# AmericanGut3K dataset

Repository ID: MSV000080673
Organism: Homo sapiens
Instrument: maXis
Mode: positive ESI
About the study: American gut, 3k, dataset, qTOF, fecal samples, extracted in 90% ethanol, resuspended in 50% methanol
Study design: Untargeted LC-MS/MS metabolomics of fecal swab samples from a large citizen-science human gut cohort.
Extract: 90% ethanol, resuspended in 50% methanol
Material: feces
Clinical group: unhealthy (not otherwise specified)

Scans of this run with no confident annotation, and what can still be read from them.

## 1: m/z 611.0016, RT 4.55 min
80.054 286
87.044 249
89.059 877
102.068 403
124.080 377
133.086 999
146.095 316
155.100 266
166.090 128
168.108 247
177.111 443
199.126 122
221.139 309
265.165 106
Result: Fragments with one fitting formula: 89.059 C4H9O2+, 87.044 C4H7O2+. Possible markers: 89.059 (polyethylene glycol unit).

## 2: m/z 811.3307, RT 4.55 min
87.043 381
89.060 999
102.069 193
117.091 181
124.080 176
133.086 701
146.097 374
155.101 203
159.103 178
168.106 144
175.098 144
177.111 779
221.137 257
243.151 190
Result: Fragments with one fitting formula: 146.097 C10H12N+, 89.060 C4H9O2+. Possible markers: 89.060 (polyethylene glycol unit).

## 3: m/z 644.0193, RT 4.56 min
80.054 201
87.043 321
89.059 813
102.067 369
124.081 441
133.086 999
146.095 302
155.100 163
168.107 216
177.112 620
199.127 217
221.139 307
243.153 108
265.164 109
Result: Fragments with one fitting formula: 89.059 C4H9O2+, 87.043 C4H7O2+. Possible markers: 89.059 (polyethylene glycol unit).
